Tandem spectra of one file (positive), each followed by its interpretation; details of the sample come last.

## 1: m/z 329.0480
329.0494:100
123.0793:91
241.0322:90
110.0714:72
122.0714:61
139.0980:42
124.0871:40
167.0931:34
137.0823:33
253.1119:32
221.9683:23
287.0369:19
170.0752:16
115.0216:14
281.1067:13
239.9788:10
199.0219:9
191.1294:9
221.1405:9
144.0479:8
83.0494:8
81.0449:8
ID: Composition C11H14NaO10+; not identified further. Another ion of the same compound would help confirm this. Retention time: 3.0 min.

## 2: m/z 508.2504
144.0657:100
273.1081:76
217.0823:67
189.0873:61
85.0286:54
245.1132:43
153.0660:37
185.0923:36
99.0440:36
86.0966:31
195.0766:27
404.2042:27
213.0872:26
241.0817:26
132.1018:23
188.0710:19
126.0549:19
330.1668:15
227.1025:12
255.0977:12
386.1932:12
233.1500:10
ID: Fragments with one fitting formula: 153.0660 C7H9N2O2+, 144.0657 C6H10NO3+, 132.1018 C6H14NO2+, 126.0549 C6H8NO2+, 99.0440 C5H7O2+, 86.0966 C5H12N+, 85.0286 C4H5O2+. Retention time: 2.6 min.

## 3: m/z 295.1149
150.0777:100 <C6H8N5+>
120.0809:25 <C8H10N+>
166.0865:14
295.1192:7
84.0446:5 <C4H6NO+>
136.0759:4
278.1017:3
232.0971:3
186.0917:2
ID: Ion C11H15N6O4+, likely [M+H]+ of C11H14N6O4; structure open. This scan alone may not settle the call. Estimated probability 0.87. Retention time: 2.9 min.
Ranked candidates for C11H14N6O4 [M+H]+: COC(=O)C(NC(=O)Nc1ncnc2nc[nH]c12)C(C)O (in silico) (0.17); something else (0.83)

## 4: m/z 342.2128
297.1540:100 <C12H25O8+ loss of C2H7N>
103.0391:88 <C4H7O3+>
89.0599:71 <C4H9O2+>
133.0861:41 <C6H13O3+>
314.1074:38
87.0442:32 <C4H7O2+>
131.0703:31 <C6H11O3+>
295.8934:22
278.1026:21
324.1103:20
177.1127:17 <C8H17O4+>
269.1598:17 <C11H25O7+ loss of C3H7NO>
306.0984:16
147.0650:15 <C6H11O4+>
296.1030:10
251.1493:9 <C11H23O6+ loss of C3H9NO2>
250.1063:8
310.0903:8
324.1475:7
306.1314:6
279.1446:6 <C12H23O7+ loss of C2H9NO>
175.0962:6 <C8H15O4+>
ID: [M+NH4]+ of C14H28O8; a weak lead is CCOC(=O)COCCOCCOCCOCCOCCO or something close to it. Estimated probability 0.50. Retention time: 2.9 min.
Ranked candidates for C14H28O8 [M+NH4]+: CCOC(=O)COCCOCCOCCOCCOCCO (0.42); something else (0.58)

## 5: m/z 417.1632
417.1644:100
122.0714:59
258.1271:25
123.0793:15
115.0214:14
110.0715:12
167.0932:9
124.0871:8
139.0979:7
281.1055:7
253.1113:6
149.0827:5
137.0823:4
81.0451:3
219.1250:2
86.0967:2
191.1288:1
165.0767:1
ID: Fragments with one fitting formula: 167.0932 C7H11N4O+, 149.0827 C7H9N4+, 139.0979 C6H11N4+, 137.0823 C6H9N4+, 124.0871 C6H10N3+, 122.0714 C6H8N3+, 110.0715 C5H8N3+, 81.0451 C4H5N2+. Retention time: 3.0 min.

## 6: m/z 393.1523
216.0884:100 <C10H10N5O+>
286.0934:100 <C13H12N5O3+>
393.1550:35 <C16H21N6O6+ (precursor)>
240.0882:19 <C12H10N5O+>
242.1037:19 <C12H12N5O+>
204.0883:15 <C9H10N5O+>
343.1156:15 <C15H15N6O4+ loss of CH6O2>
315.1198:10 <C14H15N6O3+ loss of C2H6O3>
258.0988:7 <C12H12N5O2+>
361.1261:6 <C15H17N6O5+ loss of CH4O>
257.1153:6 <C12H13N6O+>
260.1142:5 <C12H14N5O2+>
230.1041:5 <C11H12N5O+>
244.0836:4 <C11H10N5O2+>
268.0832:3
166.0721:2
375.1146:2
ID: Tentative composition C16H21N6O6+. Estimated probability 0.61. Retention time: 2.8 min.
Ranked candidates for C16H20N6O6 [M+H]+: COC(=O)NC(C(=O)OC)C(O)Cc1c(C)nc2n(C)c3nc[nH]c3c(=O)n12 (0.25); COC(Cc1c(C)nc2n(C)c3nc[nH]c3c(=O)n12)C(NC(=O)CO)C(=O)O (in silico) (0.03); something else (0.72)

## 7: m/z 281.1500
281.1494:100 <C14H21N2O4+ (precursor)>
147.0918:28 <C9H11N2+>
120.0810:7 <C8H10N+>
136.0618:6
166.0863:5 <C9H12NO2+>
264.1230:5 <C14H18NO4+ loss of NH3>
263.1389:5 <C14H19N2O3+ loss of H2O>
162.0413:4
116.0710:3 <C5H10NO2+>
249.0948:2
218.1176:2 <C13H16NO2+ loss of CH5NO2>
240.0190:2
161.0965:1 <C11H13O+>
98.0601:1
258.0293:1
263.1062:1
189.0907:1
109.0648:1
161.0601:1
218.0833:1
ID: Tentative composition C14H21N2O4+. This scan alone may not settle the call. Estimated probability 0.81. Retention time: 2.8 min.

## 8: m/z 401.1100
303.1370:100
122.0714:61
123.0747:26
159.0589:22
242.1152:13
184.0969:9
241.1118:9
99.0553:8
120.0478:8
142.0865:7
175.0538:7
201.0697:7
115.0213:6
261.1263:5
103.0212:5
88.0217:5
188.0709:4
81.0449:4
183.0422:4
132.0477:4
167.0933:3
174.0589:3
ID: Fragments with one fitting formula: 142.0865 C7H12NO2+, 122.0714 C6H8N3+, 99.0553 C4H7N2O+. Tentative formulas, best first: C19H21N4O2S2+ (score 0.36, explains 80%). Retention time: 2.5 min.

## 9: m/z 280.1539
280.1545:100 <C15H22NO4+ (precursor)>
124.0758:22 <C7H10NO+>
93.0700:6 <C7H9+>
148.0951:4
121.0651:4 <C8H9O+>
120.0806:3 <C8H10N+>
166.0863:2 <C9H12NO2+>
262.1047:2
262.1458:2
147.0921:2
111.0806:1 <C7H11O+>
91.0543:1
136.0761:1
216.0548:1
108.0809:1
95.0857:1
234.1128:1
ID: Tentative composition C15H22NO4+. Estimated probability 0.87. Retention time: 2.6 min.

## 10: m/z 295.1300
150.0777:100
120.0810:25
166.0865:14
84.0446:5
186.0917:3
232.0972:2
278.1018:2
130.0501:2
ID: Likely Glutamylphenylalanine, NC(CCC(=O)NC(Cc1ccccc1)C(=O)O)C(=O)O (C14H18N2O5, [M+H]+). Retention time: 3.0 min.

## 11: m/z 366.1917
366.1925:100 <C19H28NO6+ (precursor)>
124.0759:13 <C7H10NO+>
155.0706:12 <C8H11O3+>
334.1673:6
348.1824:6
95.0494:3 <C6H7O+>
109.0650:2 <C7H9O+>
120.0810:2 <C8H10N+>
207.1026:2 <C12H15O3+>
147.0808:2 <C10H11O+>
348.1116:1
219.1516:1
91.0544:1 <C7H7+>
137.0600:1 <C8H9O2+>
97.0649:1 <C6H9O+>
330.1710:1 <C19H24NO4+ loss of 2 H2O>
111.0443:1 <C6H7O2+>
86.0966:1 <C5H12N+>
93.0700:1 <C7H9+>
153.0556:1 <C8H9O3+>
81.0339:1 <C5H5O+>
161.0968:1 <C11H13O+>
ID: Tentative composition C19H28NO6+. Estimated probability 0.65. Retention time: 2.9 min.

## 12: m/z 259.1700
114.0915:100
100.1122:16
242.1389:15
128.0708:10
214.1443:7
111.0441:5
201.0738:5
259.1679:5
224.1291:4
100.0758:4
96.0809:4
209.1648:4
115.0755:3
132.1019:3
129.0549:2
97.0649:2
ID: Fragments with one fitting formula: 111.0441 C6H7O2+, 100.1122 C6H14N+. Retention time: 2.9 min.

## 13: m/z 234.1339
104.0707:100 <C4H10NO2+>
216.1232:15 <C10H18NO4+ loss of H2O>
202.1072:12 <C9H16NO4+ loss of CH4O>
184.0971:9 <C9H14NO3+ loss of CH6O2>
88.0395:8 <C3H6NO2+>
124.0758:7 <C7H10NO+>
130.0499:6 <C5H8NO3+>
188.0029:5
198.1127:4 <C10H16NO3+ loss of 2 H2O>
116.0342:4 <C4H6NO3+>
87.0442:4 <C4H7O2+>
85.0649:4 <C5H9O+>
103.0754:4 <C5H11O2+>
142.0865:4
90.0551:4
199.0967:3
174.1286:3
166.0868:2
202.1238:2
95.0492:2
ID: Tentatively Methyl pantothenate, COC(=O)CCNC(=O)C(O)C(C)(C)CO (C10H19NO5, [M+H]+). Class: Carboxylic acids and derivatives. Estimated probability 0.64. Retention time: 3.0 min.
Ranked candidates for C10H19NO5 [M+H]+: Methyl pantothenate, COC(=O)CCNC(=O)C(O)C(C)(C)CO (0.64); something else (0.36)

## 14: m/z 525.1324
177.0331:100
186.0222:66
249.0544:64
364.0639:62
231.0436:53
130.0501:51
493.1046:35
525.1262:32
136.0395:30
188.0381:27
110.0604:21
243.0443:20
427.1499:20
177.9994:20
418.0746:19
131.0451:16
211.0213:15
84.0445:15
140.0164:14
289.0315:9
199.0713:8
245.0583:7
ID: Fragments with one fitting formula: 130.0501 C5H8NO3+, 110.0604 C6H8NO+, 84.0445 C4H6NO+. Tentative formulas, best first: C26H25N2O8S+ (score 0.23, explains 90%). Retention time: 2.7 min.

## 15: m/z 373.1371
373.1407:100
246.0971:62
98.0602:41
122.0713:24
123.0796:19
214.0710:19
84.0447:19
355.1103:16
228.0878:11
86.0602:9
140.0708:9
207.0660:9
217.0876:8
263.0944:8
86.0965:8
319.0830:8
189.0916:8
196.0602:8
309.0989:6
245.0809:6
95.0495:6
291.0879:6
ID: Fragments with one fitting formula: 140.0708 C7H10NO2+, 122.0713 C6H8N3+, 98.0602 C5H8NO+, 95.0495 C6H7O+, 86.0965 C5H12N+, 86.0602 C4H8NO+, 84.0447 C4H6NO+. Retention time: 2.9 min.

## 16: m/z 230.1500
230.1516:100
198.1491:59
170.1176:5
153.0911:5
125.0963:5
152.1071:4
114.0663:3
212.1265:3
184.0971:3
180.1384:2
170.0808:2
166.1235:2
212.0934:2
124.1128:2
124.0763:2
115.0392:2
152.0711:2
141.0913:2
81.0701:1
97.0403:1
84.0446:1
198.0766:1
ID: Fragments with one fitting formula: 170.1176 C9H16NO2+, 152.1071 C9H14NO+, 125.0963 C8H13O+. Retention time: 2.7 min.

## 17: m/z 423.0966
423.0955:100 <C13H25N2NaO8PS+ (precursor)>
325.1195:77 <C13H22N2NaO4S+ loss of H3PO4>
343.1305:31 <C13H24N2NaO5S+ loss of HPO3>
213.0673:29
269.0569:28
303.1370:25
159.0587:13 <C6H11N2OS+>
295.1085:6 <C12H20N2NaO3S+>
184.0973:5 <C9H14NO3+>
223.0513:5
99.0553:5 <C4H7N2O+>
205.0234:5
142.0863:4 <C7H12NO2+>
405.0840:4
175.0535:4 <C6H11N2O2S+>
201.0695:3
88.0214:3
103.0212:2
ID: Likely S-acetylphosphopantotheine, CC(=O)SCCNC(=O)CCNC(=O)C(O)C(C)(C)COP(=O)(O)O (C13H25N2O8PS, [M+Na]+). Class: Carboxylic acids and derivatives. Estimated probability 0.74. Retention time: 2.7 min.
Ranked candidates for C13H25N2O8PS [M+Na]+: S-acetylphosphopantotheine, CC(=O)SCCNC(=O)CCNC(=O)C(O)C(C)(C)COP(=O)(O)O (0.74); something else (0.26)

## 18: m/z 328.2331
283.1750:100 <C12H27O7+ loss of C2H7N>
89.0598:85 <C4H9O2+>
133.0860:73 <C6H13O3+>
177.1123:26 <C8H17O4+>
328.2354:6 <C14H34NO7+ (precursor)>
195.1229:6 <C8H19O5+>
239.1497:5 <C10H23O6+ loss of C4H11NO>
107.0703:3
151.0967:2
ID: Tentatively CCOCCOCCOCCOCCOCCOCCO (C14H30O7, [M+NH4]+). Estimated probability 0.63. Retention time: 2.8 min.
Ranked candidates for C14H30O7 [M+NH4]+: CCOCCOCCOCCOCCOCCOCCO (0.63); something else (0.37)

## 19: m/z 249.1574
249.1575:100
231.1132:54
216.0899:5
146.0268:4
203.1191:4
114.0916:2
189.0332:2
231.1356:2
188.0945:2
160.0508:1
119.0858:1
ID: Composition C12H22N2NaO2+; not identified further. Another ion of the same compound would help confirm this. Retention time: 2.8 min.

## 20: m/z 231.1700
86.0966:100 <C5H12N+>
132.1020:99 <C6H14NO2+ loss of C5H9NO>
231.1714:90 <C11H23N2O3+ (precursor)>
196.1333:58 <C11H18NO2+ loss of H2O + NH3>
158.0965:35
188.0708:33
130.0653:28
214.1445:26 <C11H20NO3+ loss of NH3>
146.0602:22
185.1651:22 <C10H21N2O+ loss of CH2O2>
128.0706:21 <C6H10NO2+>
199.1521:18
111.0444:16 <C6H7O2+>
167.0700:16
100.0758:16 <C5H10NO+>
151.0761:16
186.1132:15 <C9H16NO3+ loss of C2H7N>
214.0872:14
125.0601:8 <C7H9O2+>
153.0544:8
185.0812:8
105.0699:7 <C8H9+>
ID: Ion C11H23N2O3+, likely [M+H]+ of C11H22N2O3; structure open. Class: Carboxylic acids and derivatives. Estimated probability 0.83. Retention time: 2.5 min.
Ranked candidates for C11H22N2O3 [M+H]+: 2-(5-aminopentanoylamino)-4-methylpentanoic acid, CC(C)CC(NC(=O)CCCCN)C(=O)O (0.37); Valylleucine, CC(C)CC(NC(=O)C(N)C(C)C)C(=O)O (0.06); 2-(4-aminopentanoylamino)-4-methylpentanoic acid, CC(C)CC(NC(=O)CCC(C)N)C(=O)O (0.03); something else (0.54)

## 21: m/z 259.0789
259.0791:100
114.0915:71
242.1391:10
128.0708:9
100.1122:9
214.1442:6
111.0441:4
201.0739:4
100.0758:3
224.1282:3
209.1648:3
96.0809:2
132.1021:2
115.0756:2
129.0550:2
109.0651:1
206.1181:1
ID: Tentative composition C9H16NaO7+. Another ion of the same compound would help confirm this. Retention time: 2.9 min.

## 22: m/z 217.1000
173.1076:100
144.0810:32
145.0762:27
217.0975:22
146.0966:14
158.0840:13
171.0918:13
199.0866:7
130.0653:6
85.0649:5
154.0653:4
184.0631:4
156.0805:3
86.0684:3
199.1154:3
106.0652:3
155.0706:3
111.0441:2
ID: Fragments with one fitting formula: 85.0649 C5H9O+. Retention time: 2.6 min.

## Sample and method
Species: Pseudo-nitzschia hasleana
Mass spectrometer: Q-Exactive
Extract: unfiltered
Material: culture dissolved organic matter
Title: Pseudonitzschia Metabolomes
Keywords: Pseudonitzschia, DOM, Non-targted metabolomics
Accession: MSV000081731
